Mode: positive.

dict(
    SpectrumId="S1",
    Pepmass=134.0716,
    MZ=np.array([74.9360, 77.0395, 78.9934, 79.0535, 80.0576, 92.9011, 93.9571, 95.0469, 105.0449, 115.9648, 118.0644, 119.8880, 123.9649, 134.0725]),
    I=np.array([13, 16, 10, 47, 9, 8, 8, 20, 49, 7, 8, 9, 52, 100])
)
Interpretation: Ion C7H8N3+, likely [M+H]+ of C7H7N3; structure open. Eluted at 460 s.

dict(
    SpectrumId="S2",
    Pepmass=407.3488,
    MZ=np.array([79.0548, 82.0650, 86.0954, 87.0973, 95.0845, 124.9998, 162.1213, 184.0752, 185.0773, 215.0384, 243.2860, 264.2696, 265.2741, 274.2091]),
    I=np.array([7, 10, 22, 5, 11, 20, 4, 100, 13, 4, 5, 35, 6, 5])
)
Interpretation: Fragments with one fitting formula: 86.0954 C5H12N+, 79.0548 C6H7+. Eluted at 318 s.

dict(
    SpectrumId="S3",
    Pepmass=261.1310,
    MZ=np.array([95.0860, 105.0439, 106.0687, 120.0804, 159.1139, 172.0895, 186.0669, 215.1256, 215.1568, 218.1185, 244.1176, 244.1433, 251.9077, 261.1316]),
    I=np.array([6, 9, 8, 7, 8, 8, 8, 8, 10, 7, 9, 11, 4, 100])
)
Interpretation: Losses from the precursor: CH2O2 to 215.1256. Fragments with one fitting formula: 95.0860 C7H11+. Eluted at 517 s.

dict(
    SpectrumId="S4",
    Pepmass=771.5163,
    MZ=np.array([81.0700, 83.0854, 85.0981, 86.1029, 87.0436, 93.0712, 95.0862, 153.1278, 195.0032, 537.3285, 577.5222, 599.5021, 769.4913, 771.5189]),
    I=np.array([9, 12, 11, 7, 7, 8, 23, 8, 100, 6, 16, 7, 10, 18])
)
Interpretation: Ion C40H77NaO10P+, likely [M+Na]+ of C40H77O10P; structure open. Likely class: Glycerophospholipids. Estimated probability 0.72. Eluted at 511 s.
Assigned peaks: 771.5189 = precursor; 537.3285 = C28H51NaO6P+; 195.0032 = C3H9NaO6P+; 153.1278 = C10H17O+; 95.0862 = C7H11+; 93.0712 = C7H9+; 87.0436 = C4H7O2+; 83.0854 = C6H11+; 81.0700 = C6H9+

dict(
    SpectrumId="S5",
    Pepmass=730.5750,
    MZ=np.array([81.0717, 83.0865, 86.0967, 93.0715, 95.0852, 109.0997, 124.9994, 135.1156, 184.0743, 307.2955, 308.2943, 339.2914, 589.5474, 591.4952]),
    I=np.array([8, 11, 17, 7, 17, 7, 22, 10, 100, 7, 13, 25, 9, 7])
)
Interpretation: Tentative composition C41H81NO7P+. Likely class: Glycerophospholipids. Estimated probability 0.82. Eluted at 369 s.
Assigned peaks: 339.2914 = C21H39O3+; 308.2943 = C20H38NO+; 135.1156 = C10H15+; 124.9994 = C2H6O4P+; 109.0997 = C8H13+; 95.0852 = C7H11+; 93.0715 = C7H9+; 86.0967 = C5H12N+; 83.0865 = C6H11+

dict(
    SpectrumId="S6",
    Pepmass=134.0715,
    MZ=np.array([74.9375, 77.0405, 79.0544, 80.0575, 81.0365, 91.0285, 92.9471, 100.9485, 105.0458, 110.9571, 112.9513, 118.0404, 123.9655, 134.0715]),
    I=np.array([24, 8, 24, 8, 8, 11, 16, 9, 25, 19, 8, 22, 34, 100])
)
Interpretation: Tentative composition C7H8N3+. Eluted at 393 s.

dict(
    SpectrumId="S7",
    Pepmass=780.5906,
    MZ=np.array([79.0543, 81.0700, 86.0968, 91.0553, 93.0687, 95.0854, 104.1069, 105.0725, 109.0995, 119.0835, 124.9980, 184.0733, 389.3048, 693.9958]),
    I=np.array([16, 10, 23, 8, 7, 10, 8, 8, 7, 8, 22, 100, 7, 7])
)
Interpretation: Ion C45H83NO7P+, likely [M+H]+ of C45H82NO7P; structure open. Likely class: Glycerophospholipids. Estimated probability 0.79. Eluted at 361 s.
Assigned peaks: 389.3048 = C25H41O3+; 184.0733 = C5H15NO4P+; 104.1069 = C5H14NO+; 95.0854 = C7H11+; 93.0687 = C7H9+; 91.0553 = C7H7+; 86.0968 = C5H12N+; 81.0700 = C6H9+; 79.0543 = C6H7+

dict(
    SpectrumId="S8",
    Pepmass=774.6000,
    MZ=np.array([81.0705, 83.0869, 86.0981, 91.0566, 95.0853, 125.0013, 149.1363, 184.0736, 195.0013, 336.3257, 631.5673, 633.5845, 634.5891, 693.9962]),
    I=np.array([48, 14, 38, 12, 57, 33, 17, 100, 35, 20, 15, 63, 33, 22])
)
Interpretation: Tentative composition C43H85NO8P+. Likely class: Glycerophospholipids. Estimated probability 0.83. Eluted at 392 s.
Assigned peaks: 634.5891 = C37H81NO4P+; 633.5845 = C41H77O4+; 631.5673 = C41H75O4+; 336.3257 = C22H42NO+; 184.0736 = C5H15NO4P+; 125.0013 = C2H6O4P+; 95.0853 = C7H11+; 86.0981 = C5H12N+; 83.0869 = C6H11+; 81.0705 = C6H9+

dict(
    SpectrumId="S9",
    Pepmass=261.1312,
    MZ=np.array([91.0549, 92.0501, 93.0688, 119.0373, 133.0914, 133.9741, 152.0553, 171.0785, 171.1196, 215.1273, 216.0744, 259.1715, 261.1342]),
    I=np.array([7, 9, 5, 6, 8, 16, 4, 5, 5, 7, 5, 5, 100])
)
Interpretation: Losses from the precursor: C2H7N to 216.0744, CH2O2 to 215.1273. Fragments with one fitting formula: 92.0501 C6H6N+, 91.0549 C7H7+. Often a marker: 91.0549 (benzyl or tropylium); isomers are possible. Eluted at 481 s.

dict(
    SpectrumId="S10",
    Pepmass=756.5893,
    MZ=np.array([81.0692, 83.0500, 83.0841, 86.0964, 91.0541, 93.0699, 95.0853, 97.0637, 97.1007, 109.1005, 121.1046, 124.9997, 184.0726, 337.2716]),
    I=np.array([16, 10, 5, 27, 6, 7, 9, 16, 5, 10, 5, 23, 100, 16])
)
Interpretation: Tentative composition C43H83NO7P+. Likely class: Glycerophospholipids. Estimated probability 0.75. Eluted at 381 s.
Assigned peaks: 337.2716 = C21H37O3+; 184.0726 = C5H15NO4P+; 124.9997 = C2H6O4P+; 109.1005 = C8H13+; 97.1007 = C7H13+; 97.0637 = C6H9O+; 95.0853 = C7H11+; 93.0699 = C7H9+; 91.0541 = C7H7+; 86.0964 = C5H12N+; 83.0841 = C6H11+; 83.0500 = C5H7O+; 81.0692 = C6H9+

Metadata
MS platform: maXis
Run type: blank
Data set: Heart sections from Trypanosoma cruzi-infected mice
